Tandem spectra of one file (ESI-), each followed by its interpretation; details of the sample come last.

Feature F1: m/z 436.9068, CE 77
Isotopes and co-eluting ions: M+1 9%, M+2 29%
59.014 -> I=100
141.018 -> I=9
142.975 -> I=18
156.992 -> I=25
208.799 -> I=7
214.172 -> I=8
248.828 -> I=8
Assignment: Probably not a sample metabolite as such: salt cluster ion, C5H7O14PNa5-. Observed at 8.1 min.

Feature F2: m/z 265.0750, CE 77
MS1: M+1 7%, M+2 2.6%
52.611 -> I=19
55.918 -> I=19
59.014 -> I=100 (C2H3O2-)
90.565 -> I=20
127.964 -> I=22
157.248 -> I=19
Assignment: Best ion formula, uncertain: C10H17O6S-. A better scan would help confirm this. Observed at 8.1 min.

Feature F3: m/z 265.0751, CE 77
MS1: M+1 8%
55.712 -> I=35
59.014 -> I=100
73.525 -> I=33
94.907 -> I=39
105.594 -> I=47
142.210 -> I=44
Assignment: Best ion formula, uncertain: C10H17O6S-. A better scan would help confirm this. Much of the strong signal is not assigned to this ion. Observed at 8.1 min.

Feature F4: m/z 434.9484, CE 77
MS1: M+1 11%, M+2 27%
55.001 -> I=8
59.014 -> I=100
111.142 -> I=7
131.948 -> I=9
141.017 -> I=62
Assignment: Probably not a sample metabolite as such: salt cluster ion, C8H15O12PNaK2-. A better scan would help confirm this. Observed at 8.1 min.

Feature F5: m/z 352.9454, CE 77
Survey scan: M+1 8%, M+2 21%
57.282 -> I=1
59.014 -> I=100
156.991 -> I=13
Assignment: Probably not a sample metabolite as such: salt cluster ion, C6H12O10PK2-. Observed at 8.1 min.

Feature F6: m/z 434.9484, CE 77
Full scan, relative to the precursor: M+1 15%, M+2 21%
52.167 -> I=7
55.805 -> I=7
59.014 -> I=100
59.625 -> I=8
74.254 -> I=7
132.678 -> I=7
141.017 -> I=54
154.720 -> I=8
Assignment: Probably not a sample metabolite as such: salt cluster ion, C8H15O12PNaK2-. Observed at 8.1 min.

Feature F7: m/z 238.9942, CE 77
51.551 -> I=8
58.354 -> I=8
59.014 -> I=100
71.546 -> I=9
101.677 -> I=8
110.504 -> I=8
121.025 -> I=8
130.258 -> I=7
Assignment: Probably not a sample metabolite as such: salt cluster ion, C4H9O8PNa-. A better scan would help confirm this. Observed at 8.1 min.

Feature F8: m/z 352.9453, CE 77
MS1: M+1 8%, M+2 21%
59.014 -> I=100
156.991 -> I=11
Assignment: Probably not a sample metabolite as such: salt cluster ion, C6H12O10PK2-. Observed at 8.2 min.

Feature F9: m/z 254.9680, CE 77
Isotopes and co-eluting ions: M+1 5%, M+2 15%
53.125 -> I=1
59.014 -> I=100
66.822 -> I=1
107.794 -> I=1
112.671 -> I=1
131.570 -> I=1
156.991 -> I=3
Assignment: Probably not a sample metabolite as such: salt cluster ion, C6H9O6K2-. Observed at 8.1 min.

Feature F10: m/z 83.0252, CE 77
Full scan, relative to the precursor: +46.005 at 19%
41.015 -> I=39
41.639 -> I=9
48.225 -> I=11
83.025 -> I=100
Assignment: C3H3N2O-; most likely C3H4N2O as [M-H]-. No structure assigned. A better scan would help confirm this. Observed at 8.1 min.
Ranked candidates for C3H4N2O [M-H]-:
31% N-cyanoacetamide, CC(=O)NC#N
69% other

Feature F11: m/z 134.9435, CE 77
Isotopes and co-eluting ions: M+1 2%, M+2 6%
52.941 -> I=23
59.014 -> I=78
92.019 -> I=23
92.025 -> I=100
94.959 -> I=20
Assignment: No annotation. Observed at 8.1 min.

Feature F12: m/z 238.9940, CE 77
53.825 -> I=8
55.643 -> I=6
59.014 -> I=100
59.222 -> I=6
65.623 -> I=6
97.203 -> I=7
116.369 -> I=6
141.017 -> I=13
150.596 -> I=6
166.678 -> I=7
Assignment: Probably not a sample metabolite as such: salt cluster ion, C4H9O8PNa-. Observed at 8.2 min.

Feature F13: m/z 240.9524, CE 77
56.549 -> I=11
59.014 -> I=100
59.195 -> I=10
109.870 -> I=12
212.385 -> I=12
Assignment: Probably not a sample metabolite as such: salt cluster ion, C5H7O6K2-. A better scan would help confirm this. Observed at 8.1 min.

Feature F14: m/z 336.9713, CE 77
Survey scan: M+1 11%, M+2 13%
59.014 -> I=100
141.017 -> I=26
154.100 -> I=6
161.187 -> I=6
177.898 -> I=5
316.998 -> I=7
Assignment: Probably not a sample metabolite as such: salt cluster ion, C8H12O8NaK2-. A better scan would help confirm this. Observed at 8.1 min.

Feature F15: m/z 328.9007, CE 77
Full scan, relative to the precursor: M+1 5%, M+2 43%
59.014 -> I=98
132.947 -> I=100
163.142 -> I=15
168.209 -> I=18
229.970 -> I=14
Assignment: Probably not a sample metabolite as such: salt cluster ion, C4H9O8ClPK2-. A better scan would help confirm this. Observed at 8.1 min.

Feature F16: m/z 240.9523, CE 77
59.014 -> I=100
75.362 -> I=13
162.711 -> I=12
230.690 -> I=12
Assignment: Probably not a sample metabolite as such: salt cluster ion, C5H7O6K2-. A better scan would help confirm this. Observed at 8.2 min.

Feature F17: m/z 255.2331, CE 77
59.014 -> I=100 (C2H3O2-)
156.991 -> I=3
255.233 -> I=13 (C16H31O2- (precursor))
Assignment: C16H31O2-; most likely C16H32O2 as [M-H]-. No structure assigned. Class: Fatty Acyls. The spectrum may be mixed. Observed at 8.1 min.
Ranked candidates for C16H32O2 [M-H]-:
30% Palmitic acid, CCCCCCCCCCCCCCCC(=O)O
7% Tetradecyl acetate, CCCCCCCCCCCCCCOC(C)=O
63% other

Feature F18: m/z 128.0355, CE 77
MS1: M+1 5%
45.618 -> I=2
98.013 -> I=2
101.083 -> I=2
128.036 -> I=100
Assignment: Best ion formula, uncertain: C5H6NO3-. A better scan would help confirm this. Observed at 8.1 min.

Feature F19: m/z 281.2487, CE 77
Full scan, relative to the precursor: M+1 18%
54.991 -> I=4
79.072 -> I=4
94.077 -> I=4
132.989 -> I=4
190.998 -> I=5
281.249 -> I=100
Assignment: Ion formula C18H33O2-; adduct and structure open. Observed at 8.1 min.

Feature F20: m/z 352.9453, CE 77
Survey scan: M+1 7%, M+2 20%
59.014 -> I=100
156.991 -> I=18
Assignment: Probably not a sample metabolite as such: salt cluster ion, C6H12O10PK2-. Observed at 8.1 min.

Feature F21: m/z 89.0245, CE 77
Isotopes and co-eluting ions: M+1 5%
43.019 -> I=34 (C2H3O- loss of CH2O2)
43.460 -> I=5
58.001 -> I=5
61.689 -> I=6
78.568 -> I=5
89.025 -> I=100 (C3H5O3- (precursor))
Assignment: Ion formula C3H5O3-; adduct and structure open. A better scan would help confirm this. Observed at 8.1 min.

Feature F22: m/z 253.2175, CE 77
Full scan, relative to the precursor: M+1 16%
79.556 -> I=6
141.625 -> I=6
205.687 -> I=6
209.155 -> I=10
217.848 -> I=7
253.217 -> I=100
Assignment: C16H29O2-; most likely C16H30O2 as [M-H]-. No structure assigned. Observed at 8.0 min.

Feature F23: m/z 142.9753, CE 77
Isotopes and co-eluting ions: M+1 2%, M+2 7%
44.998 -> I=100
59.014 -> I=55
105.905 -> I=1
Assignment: Probably not a sample metabolite as such: salt cluster ion, C3H4O4K-. A better scan would help confirm this. Observed at 8.1 min.

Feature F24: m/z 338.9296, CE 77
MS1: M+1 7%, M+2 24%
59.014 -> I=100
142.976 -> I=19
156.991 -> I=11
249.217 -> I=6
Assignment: Probably not a sample metabolite as such: salt cluster ion, C5H10O10PK2-. Observed at 8.1 min.

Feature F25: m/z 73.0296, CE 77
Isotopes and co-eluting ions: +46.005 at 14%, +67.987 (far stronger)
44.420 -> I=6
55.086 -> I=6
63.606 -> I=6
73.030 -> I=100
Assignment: Ion formula C3H5O2-; adduct and structure open. A better scan would help confirm this. Observed at 8.1 min.

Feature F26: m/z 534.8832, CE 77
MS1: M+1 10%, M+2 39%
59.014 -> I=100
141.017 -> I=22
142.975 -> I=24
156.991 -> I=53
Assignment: Probably not a sample metabolite as such: salt cluster ion, C5H6O14F6P2Na3-. Observed at 8.1 min.

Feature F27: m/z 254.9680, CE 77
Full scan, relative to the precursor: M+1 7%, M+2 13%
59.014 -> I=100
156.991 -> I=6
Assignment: Probably not a sample metabolite as such: salt cluster ion, C6H9O6K2-. Observed at 8.1 min.

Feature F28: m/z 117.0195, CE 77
46.720 -> I=3
51.426 -> I=3
73.030 -> I=100 (C3H5O2- loss of CO2)
99.009 -> I=8 (C4H3O3- loss of H2O)
117.019 -> I=30 (C4H5O4- (precursor))
Assignment: Tentatively Succinic acid, O=C(O)CCC(=O)O (C4H6O4, [M-H]-). Observed at 8.1 min.
Ranked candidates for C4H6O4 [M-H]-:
50% Succinic acid, O=C(O)CCC(=O)O
50% other

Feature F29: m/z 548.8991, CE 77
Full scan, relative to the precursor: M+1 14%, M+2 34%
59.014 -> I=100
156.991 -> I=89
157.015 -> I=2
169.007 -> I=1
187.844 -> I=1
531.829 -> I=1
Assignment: Probably not a sample metabolite as such: salt cluster ion, C6H8O14F6P2Na3-. Observed at 8.1 min.

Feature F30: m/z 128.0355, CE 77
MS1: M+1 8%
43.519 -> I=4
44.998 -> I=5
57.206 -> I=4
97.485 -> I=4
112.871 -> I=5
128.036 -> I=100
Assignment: Ion formula C5H6NO3-; adduct and structure open. A better scan would help confirm this. Observed at 8.1 min.

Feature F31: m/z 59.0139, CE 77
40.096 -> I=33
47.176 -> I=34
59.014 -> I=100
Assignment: Ion formula C2H3O2-; adduct and structure open. A better scan would help confirm this. Observed at 8.2 min.

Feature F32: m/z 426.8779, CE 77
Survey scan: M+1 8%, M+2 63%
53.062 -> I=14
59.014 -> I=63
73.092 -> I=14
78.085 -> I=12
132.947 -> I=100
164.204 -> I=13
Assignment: Best ion formula, uncertain: C16H6BrCl2O5-. A better scan would help confirm this. Observed at 8.1 min.

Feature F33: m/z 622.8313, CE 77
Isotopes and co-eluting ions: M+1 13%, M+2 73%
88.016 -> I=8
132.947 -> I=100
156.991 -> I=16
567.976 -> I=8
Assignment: Reads as inorganic or metal-containing ion. Observed at 8.1 min.

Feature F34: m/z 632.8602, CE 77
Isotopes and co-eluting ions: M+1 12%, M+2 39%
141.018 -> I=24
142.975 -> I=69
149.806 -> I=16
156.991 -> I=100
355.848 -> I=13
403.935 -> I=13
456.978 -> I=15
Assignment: Probably not a sample metabolite as such: salt cluster ion, C10H17O14SCl2Na4K2-. Observed at 8.1 min.

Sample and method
Species: Escherichia coli
Instrument: Thermo Orbitrap Exploris 240
Preparation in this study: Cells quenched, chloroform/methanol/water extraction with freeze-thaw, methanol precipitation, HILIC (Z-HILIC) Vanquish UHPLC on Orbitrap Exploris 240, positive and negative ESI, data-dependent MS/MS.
Dose: 4x MIC
Time: 0 h
Strain: clinical isolate
Material: bacterial cell pellet
Title: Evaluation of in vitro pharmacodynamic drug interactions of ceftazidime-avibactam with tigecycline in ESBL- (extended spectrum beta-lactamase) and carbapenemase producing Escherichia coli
